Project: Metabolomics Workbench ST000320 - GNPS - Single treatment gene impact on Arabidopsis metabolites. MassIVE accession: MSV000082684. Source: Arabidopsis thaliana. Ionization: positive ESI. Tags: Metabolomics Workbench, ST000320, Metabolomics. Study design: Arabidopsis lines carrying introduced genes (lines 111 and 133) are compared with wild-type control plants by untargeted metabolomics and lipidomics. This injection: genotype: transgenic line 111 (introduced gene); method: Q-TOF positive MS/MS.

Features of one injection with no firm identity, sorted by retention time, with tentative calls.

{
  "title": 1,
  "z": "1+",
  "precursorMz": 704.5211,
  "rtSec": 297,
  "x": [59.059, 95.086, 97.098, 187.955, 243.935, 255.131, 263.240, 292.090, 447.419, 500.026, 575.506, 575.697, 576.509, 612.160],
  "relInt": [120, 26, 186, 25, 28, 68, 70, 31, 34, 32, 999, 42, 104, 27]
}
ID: Likely formula C38H71O8P ([M+NH4]+, ion C38H75NO8P+).
Peak assignments: m/z 575.506 C37H67O4+
Possible structures for C38H71O8P [M+NH4]+ (probability): CCCCCC=CCC=CCCCCCCCC(=O)OC(COC(=O)CCCCCCCCCCCCCCC)COP(=O)(O)OC (30%) | CCCCCCC=CCCCCCCCC(=O)OCC(COP(=O)(O)O)OC(=O)CCCCCCCC1CC1CCCCCCCC (3%) | something else (67%)

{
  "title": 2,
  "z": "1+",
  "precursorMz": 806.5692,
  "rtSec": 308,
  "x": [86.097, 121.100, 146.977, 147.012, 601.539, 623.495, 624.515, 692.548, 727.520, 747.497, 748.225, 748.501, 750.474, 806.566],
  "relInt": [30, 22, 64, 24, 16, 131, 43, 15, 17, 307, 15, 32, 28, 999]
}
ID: Probably PC 36:3, C44H82NO8P, as [M+Na]+.
Peak assignments: m/z 86.097 C5H12N+ | m/z 747.497 C41H73NaO8P+ (loss of C3H9N) | m/z 806.566 precursor

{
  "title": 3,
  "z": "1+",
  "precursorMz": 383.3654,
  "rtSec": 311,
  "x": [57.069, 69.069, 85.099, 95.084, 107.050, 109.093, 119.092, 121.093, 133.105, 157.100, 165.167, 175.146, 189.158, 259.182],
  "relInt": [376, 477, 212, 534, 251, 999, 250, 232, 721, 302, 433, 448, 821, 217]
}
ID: Small ions: 107.050 C7H7O+, 69.069 C5H9+, 57.069 C4H9+. No formula scored well. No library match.

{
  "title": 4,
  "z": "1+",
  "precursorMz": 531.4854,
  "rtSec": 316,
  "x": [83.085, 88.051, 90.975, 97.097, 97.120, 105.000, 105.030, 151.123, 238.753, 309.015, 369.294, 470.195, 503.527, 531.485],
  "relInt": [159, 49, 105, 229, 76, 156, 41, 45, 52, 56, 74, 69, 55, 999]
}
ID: Small ions: 151.123 C9H15N2+, 83.085 C6H11+. No formula scored well. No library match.

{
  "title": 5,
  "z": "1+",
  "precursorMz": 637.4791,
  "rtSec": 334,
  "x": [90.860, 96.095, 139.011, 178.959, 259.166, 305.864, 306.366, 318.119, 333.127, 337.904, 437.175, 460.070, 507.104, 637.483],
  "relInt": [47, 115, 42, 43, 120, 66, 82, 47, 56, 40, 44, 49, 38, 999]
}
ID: The ion is C39H66NaO5+. This ion alone may not settle the call.

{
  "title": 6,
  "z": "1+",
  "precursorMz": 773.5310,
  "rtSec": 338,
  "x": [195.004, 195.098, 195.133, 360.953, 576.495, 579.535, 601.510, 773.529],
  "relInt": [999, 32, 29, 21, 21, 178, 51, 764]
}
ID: Best ion formula, uncertain: C40H79NaO10P+.
Peak assignments: m/z 195.004 C3H9NaO6P+ | m/z 773.529 precursor

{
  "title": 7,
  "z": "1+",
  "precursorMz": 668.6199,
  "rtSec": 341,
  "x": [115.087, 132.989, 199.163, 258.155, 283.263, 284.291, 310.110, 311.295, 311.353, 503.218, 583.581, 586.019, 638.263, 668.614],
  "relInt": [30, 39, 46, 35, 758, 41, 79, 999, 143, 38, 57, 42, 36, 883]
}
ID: Formula candidates: C41H82NO5+ (48% of fragment height). Under C41H82NO5+: assigned ions: 311.295 C20H39O2+, 283.263 C18H35O2+. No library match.

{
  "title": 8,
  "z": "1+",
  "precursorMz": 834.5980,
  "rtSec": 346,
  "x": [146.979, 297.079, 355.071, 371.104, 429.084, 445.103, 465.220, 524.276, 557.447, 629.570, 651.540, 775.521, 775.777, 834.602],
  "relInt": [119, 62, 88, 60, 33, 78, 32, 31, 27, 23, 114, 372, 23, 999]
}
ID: A weak lead: PC O-38:4;O, C46H86NO8P, [M+Na]+.
Peak assignments: m/z 524.276 C25H44NNaO7P+ | m/z 775.521 C43H77NaO8P+ (loss of C3H9N) | m/z 834.602 precursor

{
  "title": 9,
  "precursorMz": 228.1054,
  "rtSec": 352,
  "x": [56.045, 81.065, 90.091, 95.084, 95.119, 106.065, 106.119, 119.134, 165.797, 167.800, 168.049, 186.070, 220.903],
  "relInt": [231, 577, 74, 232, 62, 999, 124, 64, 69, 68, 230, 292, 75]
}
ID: Small ions: 106.065 C7H8N+, 90.091 C4H12NO+. No formula scored well. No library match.

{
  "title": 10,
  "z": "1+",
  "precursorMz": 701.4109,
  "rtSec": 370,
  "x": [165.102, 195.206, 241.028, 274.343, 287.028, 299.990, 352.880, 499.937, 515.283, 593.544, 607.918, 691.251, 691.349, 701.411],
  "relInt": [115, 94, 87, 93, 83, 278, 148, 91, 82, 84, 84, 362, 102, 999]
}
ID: Best ion formula, uncertain: C42H63KO4P+. This ion alone may not settle the call.

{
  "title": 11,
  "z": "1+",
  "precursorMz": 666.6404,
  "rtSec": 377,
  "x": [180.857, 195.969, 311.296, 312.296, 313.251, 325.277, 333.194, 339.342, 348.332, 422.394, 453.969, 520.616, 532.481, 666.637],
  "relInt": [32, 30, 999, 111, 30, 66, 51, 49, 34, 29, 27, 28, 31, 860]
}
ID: Best ion formula, uncertain: C42H84NO4+.
Peak assignments: m/z 311.296 C20H39O2+ | m/z 666.637 precursor

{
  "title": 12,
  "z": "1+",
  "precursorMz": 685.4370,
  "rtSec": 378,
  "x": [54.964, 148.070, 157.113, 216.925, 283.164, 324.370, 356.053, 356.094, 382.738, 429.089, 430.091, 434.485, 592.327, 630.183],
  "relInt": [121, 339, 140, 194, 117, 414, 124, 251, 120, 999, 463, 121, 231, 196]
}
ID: The ion is C42H63NaO4P+. This ion alone may not settle the call.

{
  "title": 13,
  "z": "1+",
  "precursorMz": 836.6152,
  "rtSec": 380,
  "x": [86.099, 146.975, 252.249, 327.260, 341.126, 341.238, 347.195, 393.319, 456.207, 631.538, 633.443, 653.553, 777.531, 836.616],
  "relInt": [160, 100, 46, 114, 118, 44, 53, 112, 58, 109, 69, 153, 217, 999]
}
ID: Best ion formula, uncertain: C46H88NNaO8P+.

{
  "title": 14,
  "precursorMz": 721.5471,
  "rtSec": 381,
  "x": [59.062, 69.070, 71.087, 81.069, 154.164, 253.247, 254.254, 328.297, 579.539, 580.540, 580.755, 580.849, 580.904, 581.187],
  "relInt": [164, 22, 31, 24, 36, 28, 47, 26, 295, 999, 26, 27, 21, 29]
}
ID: Formula candidates: C39H77O11+ (48% of fragment height). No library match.

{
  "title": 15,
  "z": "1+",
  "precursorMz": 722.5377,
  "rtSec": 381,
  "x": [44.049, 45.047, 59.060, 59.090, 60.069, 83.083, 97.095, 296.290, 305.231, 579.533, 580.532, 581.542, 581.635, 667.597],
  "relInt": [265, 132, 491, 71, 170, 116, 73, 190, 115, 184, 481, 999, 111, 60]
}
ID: Small ions: 59.060 C2H7N2+, 44.049 C2H6N+. No formula scored well. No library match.

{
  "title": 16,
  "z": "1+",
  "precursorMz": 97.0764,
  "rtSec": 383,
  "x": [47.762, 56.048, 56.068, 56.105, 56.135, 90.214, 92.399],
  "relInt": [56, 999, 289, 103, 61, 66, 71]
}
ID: The ion is C5H9N2+. This scan alone may not settle the call. Some main peaks are unassigned, so the spectrum may be mixed.

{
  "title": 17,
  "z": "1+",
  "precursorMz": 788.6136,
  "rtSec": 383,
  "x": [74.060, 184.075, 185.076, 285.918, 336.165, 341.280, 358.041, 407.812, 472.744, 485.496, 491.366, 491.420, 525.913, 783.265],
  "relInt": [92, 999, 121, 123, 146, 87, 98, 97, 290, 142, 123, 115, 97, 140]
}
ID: A weak lead: PC 36:1, C44H86NO8P, [M+H]+.
Peak assignments: m/z 74.060 C3H8NO+ | m/z 184.075 C12H10NO+ | m/z 491.420 C28H60O4P+

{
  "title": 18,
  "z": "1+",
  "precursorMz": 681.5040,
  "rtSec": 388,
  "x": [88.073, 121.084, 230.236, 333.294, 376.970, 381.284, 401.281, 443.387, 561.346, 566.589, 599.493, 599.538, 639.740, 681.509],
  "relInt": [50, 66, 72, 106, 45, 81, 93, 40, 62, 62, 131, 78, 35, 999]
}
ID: Best ion formula, uncertain: C41H70NaO6+. This ion alone may not settle the call.

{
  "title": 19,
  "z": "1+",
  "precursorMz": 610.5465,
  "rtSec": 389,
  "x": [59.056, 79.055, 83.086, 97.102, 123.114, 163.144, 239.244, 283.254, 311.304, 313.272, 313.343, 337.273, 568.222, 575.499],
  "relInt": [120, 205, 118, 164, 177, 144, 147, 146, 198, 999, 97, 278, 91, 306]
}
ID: Small ions: 163.144 C7H19N2O2+, 97.102 C7H13+, 83.086 C6H11+, 79.055 C6H7+. No formula scored well. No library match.

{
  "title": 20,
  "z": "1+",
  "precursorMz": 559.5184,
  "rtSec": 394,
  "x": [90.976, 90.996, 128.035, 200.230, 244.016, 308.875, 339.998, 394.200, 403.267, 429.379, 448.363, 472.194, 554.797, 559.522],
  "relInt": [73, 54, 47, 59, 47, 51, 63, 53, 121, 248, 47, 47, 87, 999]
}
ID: Best ion formula, uncertain: C34H68N2NaO2+. This ion alone may not settle the call.

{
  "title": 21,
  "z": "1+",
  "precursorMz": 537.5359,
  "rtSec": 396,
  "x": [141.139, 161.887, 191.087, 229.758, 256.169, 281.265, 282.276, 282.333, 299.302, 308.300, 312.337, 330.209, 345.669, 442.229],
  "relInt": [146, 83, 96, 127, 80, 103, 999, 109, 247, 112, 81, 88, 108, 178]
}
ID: Likely formula C34H68N2O2 ([M+H]+, ion C34H69N2O2+). Some main peaks are unassigned, so the spectrum may be mixed.

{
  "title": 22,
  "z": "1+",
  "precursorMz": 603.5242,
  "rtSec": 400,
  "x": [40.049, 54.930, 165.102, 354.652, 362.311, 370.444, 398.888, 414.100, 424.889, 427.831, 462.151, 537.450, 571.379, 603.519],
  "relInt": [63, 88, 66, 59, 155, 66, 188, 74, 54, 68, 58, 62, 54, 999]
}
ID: The ion is C36H72KN2O2+. This ion alone may not settle the call.

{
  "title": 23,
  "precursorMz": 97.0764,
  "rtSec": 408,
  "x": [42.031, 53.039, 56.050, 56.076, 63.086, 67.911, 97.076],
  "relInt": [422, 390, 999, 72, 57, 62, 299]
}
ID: Best ion formula, uncertain: C5H9N2+. The call may need more than this one scan.
Peak assignments: m/z 53.039 C4H5+ (loss of CH4N2) | m/z 56.050 C3H6N+ (loss of C2H3N) | m/z 97.076 precursor

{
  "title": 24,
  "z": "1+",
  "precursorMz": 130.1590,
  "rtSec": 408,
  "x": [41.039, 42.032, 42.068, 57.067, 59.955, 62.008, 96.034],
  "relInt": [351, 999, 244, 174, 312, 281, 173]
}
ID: The ion is C8H20N+. Some main peaks are unassigned, so the spectrum may be mixed.

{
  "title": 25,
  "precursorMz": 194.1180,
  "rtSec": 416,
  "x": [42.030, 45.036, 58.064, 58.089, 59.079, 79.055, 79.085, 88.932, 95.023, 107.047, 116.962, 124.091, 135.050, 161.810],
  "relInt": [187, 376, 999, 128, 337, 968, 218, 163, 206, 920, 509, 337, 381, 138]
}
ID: The ion is C11H16NO2+. Some main peaks are unassigned, so the spectrum may be mixed.

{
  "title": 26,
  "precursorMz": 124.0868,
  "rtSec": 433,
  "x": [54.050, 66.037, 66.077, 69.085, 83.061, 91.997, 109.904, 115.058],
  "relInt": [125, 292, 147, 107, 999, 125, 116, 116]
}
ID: The ion is C6H10N3+. Some main peaks are unassigned, so the spectrum may be mixed.

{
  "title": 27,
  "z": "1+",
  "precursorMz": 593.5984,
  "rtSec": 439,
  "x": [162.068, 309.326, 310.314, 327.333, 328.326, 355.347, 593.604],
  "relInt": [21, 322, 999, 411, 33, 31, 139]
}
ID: The ion is C38H77N2O2+. This scan alone may not settle the call. Some main peaks are unassigned, so the spectrum may be mixed.

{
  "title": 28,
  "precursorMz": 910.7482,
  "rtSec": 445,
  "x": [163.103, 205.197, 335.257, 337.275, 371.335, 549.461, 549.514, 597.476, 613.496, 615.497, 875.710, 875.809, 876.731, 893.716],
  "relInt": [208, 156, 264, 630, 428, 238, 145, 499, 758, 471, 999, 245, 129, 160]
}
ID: Precursor loses H2O + NH3 to 875.710. No formula scored well. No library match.

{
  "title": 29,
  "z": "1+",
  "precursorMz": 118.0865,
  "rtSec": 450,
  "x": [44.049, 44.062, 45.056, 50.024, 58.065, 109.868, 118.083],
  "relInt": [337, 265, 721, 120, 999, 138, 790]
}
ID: Precursor loses C2H4O2 to 58.065, C5H8 to 50.024. Small ions: 58.065 C3H8N+, 44.049 C2H6N+. No formula scored well. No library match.
